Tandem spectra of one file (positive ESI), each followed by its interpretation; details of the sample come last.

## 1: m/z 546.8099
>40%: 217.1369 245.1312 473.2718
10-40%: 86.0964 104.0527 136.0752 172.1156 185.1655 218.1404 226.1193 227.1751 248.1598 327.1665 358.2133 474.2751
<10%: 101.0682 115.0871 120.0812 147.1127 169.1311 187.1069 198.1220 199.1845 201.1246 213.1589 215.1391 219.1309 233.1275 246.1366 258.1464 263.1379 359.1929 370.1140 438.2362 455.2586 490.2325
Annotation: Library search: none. Formula: undetermined. Small ions: 147.1127 C6H15N2O2+, 120.0812 C8H10N+, 115.0871 C5H11N2O+, 86.0964 C5H12N+. Often a marker: 86.0964 (leucine or isoleucine immonium); isomers are possible. It comes off at 3.8 min.

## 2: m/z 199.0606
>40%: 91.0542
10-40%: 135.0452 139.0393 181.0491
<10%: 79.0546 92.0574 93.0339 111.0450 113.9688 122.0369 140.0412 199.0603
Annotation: [M+H]+ of C9H10O5; best candidate, uncertain: Salvianic acid A, O=C(O)C(O)Cc1ccc(O)c(O)c1. It comes off at 3.9 min.
Annotated peaks: 79.0546 C6H7+ (C3H4O5 lost); 91.0542 C7H7+ (C2H4O5 lost); 93.0339 C6H5O+ (C3H6O4 lost); 111.0450 C6H7O2+ (C3H4O3 lost); 135.0452 C8H7O2+ (CH2O2 + H2O lost); 139.0393 C7H7O3+ (C2H4O2 lost); 181.0491 C9H9O4+ (H2O lost); 199.0603 C9H11O5+ precursor
Candidates for C9H10O5 [M+H]+, with the chance of each: Salvianic acid A, O=C(O)C(O)Cc1ccc(O)c(O)c1: 64%; not listed: 36%

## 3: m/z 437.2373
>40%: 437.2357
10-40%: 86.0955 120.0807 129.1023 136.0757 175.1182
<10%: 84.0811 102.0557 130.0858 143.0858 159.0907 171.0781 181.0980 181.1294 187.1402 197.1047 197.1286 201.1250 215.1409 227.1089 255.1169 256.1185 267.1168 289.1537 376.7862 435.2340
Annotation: Ion C19H34N4NaO6+, likely [M+Na]+ of C19H34N4O6; structure open. This ion alone may not settle the call. It comes off at 3.7 min.
Annotated peaks: 84.0811 C5H10N+; 102.0557 C4H8NO2+; 120.0807 C8H10N+; 129.1023 C6H13N2O+; 130.0858 C6H12NO2+; 136.0757 C8H10NO+; 143.0858 C11H11+; 171.0781 C10H12NaO+; 175.1182 C6H15N4O2+; 181.0980 C9H13N2O2+; 181.1294 C5H17N4O3+; 197.1047 C11H14N2Na+; 197.1286 C10H17N2O2+; 201.1250 C12H18NaO+; 215.1409 C13H20NaO+; 256.1185 C12H18NO5+ (C7H16N3NaO lost)

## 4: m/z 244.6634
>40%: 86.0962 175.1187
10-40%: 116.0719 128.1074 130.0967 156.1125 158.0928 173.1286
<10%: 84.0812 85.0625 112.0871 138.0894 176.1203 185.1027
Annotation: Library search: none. Formula: undetermined. It comes off at 3.0 min.

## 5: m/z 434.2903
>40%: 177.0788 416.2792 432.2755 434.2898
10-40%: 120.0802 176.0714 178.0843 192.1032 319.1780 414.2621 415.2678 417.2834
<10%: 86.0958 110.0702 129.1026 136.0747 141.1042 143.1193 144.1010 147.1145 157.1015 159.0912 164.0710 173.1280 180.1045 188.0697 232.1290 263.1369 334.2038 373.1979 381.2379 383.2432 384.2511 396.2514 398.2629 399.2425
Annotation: Ion C25H40NO5+, likely [M+H]+ of C25H39NO5; structure open. It comes off at 4.1 min.
Annotated peaks: 86.0958 C5H12N+; 120.0802 C8H10N+; 157.1015 C12H13+; 164.0710 C9H10NO2+; 176.0714 C10H10NO2+; 177.0788 C10H11NO2+•; 319.1780 C18H25NO4+•; 416.2792 C25H38NO4+ (H2O lost); 434.2898 C25H40NO5+ precursor

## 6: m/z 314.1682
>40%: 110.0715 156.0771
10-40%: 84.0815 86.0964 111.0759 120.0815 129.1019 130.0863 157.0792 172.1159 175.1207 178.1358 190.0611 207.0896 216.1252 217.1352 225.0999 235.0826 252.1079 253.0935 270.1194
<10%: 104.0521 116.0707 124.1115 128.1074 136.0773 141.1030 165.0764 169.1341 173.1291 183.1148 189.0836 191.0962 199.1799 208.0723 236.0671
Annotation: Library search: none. Formula: undetermined. Small ions: 169.1341 C9H17N2O+, 141.1030 C7H13N2O+, 128.1074 C7H14NO+, 124.1115 C8H14N+, 120.0815 C8H10N+, 116.0707 C5H10NO2+, 110.0715 C5H8N3+, 86.0964 C5H12N+, 84.0815 C5H10N+. Often a marker: 120.0815 (phenylalanine immonium), 110.0715 (histidine immonium), 86.0964 (leucine or isoleucine immonium); isomers are possible. It comes off at 3.1 min.

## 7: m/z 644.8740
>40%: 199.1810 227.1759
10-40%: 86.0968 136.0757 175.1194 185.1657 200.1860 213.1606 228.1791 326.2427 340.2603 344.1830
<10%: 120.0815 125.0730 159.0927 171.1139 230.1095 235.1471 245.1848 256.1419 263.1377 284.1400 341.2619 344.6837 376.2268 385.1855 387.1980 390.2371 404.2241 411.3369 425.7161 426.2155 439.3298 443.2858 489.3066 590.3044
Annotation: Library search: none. Formula: undetermined. Small ions: 120.0815 C8H10N+, 86.0968 C5H12N+. Often a marker: 86.0968 (leucine or isoleucine immonium); isomers are possible. It comes off at 4.3 min.

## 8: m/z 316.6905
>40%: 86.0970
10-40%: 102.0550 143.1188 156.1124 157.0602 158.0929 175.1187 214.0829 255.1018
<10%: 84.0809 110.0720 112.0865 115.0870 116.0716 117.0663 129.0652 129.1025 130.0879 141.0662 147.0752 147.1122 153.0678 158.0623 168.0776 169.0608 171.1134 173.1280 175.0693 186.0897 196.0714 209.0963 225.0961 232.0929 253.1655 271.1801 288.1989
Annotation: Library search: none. Formula: undetermined. Small ions: 115.0870 C5H11N2O+, 112.0865 C5H10N3+, 102.0550 C4H8NO2+, 86.0970 C5H12N+, 84.0809 C5H10N+. Often a marker: 86.0970 (leucine or isoleucine immonium); isomers are possible. It comes off at 2.9 min.

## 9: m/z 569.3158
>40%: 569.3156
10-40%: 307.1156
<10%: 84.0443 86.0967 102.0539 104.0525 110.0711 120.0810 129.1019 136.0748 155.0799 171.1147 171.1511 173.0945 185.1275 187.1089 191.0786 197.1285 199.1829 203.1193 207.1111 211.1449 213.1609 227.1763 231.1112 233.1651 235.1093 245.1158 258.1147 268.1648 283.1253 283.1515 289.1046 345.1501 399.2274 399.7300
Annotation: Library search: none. Formula: undetermined. Small ions: 120.0810 C8H10N+, 110.0711 C5H8N3+, 86.0967 C5H12N+, 84.0443 C4H6NO+. Often a marker: 120.0810 (phenylalanine immonium), 110.0711 (histidine immonium), 86.0967 (leucine or isoleucine immonium); isomers are possible. It comes off at 4.0 min.

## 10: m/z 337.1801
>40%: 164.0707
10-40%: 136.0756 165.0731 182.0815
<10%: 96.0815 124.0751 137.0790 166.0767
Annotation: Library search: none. Ranked ion formulas (unconfirmed): C14H29N2O5S+ (score 0.11, explains 81%). It comes off at 4.2 min.

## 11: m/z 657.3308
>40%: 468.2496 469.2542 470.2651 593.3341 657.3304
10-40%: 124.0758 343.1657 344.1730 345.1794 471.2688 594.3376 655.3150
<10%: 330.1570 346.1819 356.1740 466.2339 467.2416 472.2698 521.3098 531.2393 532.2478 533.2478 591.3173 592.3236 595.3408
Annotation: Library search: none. Ranked ion formulas (unconfirmed): C40H46N2NaO5+ (score 0.29, explains 98%). Small ions: 124.0758 C7H10NO+. It comes off at 4.2 min.

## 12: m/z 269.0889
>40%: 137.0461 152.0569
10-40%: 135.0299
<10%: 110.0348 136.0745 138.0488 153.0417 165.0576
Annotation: Composition C10H13N4O5+; not identified further. Class: Purine nucleosides. It comes off at 1.0 min.
Annotated peaks: 110.0348 C4H4N3O+ (C6H9NO4 lost); 137.0461 C5H5N4O+ (C5H8O4 lost); 153.0417 C5H5N4O2+ (C5H8O3 lost)

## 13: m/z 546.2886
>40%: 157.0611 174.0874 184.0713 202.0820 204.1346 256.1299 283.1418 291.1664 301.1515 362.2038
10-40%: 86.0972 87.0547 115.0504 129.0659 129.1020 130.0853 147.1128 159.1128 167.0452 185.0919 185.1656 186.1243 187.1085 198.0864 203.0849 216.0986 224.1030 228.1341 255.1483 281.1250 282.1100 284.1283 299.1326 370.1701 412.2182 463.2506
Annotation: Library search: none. Formula: undetermined. Small ions: 174.0874 C6H12N3O3+, 157.0611 C6H9N2O3+, 147.1128 C6H15N2O2+, 129.0659 C5H9N2O2+, 115.0504 C4H7N2O2+, 87.0547 C3H7N2O+, 86.0972 C5H12N+. It comes off at 3.1 min.

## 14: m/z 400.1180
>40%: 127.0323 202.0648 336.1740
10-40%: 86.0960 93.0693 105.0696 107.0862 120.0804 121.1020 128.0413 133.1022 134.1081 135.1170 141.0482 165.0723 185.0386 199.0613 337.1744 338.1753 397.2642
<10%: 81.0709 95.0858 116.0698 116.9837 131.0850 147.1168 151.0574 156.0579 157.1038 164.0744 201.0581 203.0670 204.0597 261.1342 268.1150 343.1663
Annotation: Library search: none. Formula: undetermined. Small ions: 147.1168 C11H15+, 135.1170 C10H15+, 133.1022 C10H13+, 131.0850 C10H11+, 121.1020 C9H13+, 120.0804 C8H10N+, 107.0862 C8H11+, 105.0696 C8H9+, 93.0693 C7H9+, 86.0960 C5H12N+. It comes off at 4.1 min.

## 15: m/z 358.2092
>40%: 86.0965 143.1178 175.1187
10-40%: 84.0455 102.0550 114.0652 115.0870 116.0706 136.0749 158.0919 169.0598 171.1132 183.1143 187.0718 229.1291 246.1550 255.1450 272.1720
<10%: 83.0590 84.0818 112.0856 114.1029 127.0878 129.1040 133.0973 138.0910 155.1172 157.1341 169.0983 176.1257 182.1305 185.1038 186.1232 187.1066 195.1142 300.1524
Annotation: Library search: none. Ranked ion formulas (unconfirmed): C15H28N5O5+ (score 0.20, explains 84%). Small ions: 171.1132 C8H15N2O2+, 158.0919 C6H12N3O2+, 157.1341 C8H17N2O+, 116.0706 C5H10NO2+, 115.0870 C5H11N2O+, 102.0550 C4H8NO2+, 86.0965 C5H12N+. Often a marker: 86.0965 (leucine or isoleucine immonium); isomers are possible. It comes off at 3.0 min.

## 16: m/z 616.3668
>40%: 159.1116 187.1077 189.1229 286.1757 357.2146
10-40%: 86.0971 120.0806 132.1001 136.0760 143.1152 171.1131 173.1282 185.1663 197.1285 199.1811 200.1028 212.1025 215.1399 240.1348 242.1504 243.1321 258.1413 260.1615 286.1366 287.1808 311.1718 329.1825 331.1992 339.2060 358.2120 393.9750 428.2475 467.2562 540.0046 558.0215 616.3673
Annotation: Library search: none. Formula: undetermined. Small ions: 171.1131 C8H15N2O2+, 136.0760 C8H10NO+, 120.0806 C8H10N+, 86.0971 C5H12N+. Often a marker: 136.0760 (tyrosine immonium), 120.0806 (phenylalanine immonium), 86.0971 (leucine or isoleucine immonium); isomers are possible. It comes off at 3.8 min.

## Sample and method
Sample origin: Kyphosus
Acquired on: maXis
Study design: Untargeted LC-MS/MS of digesta from gut subsections of Kyphosus fish (stomach, midgut, hindgut, pyloric caeca) to describe how gut metabolomes change along the gastrointestinal tract. The design is observational, with five fish sampled at several gut positions, paired with 16S microbiota profiling.
Gut section: hindgut 1
Method: polar C18, ESI positive, DDA, maXis HD
Extract: 50% MeOH/H2O
Material: gut digesta
Study: Fishgut Samples from Kona June 2019
Repository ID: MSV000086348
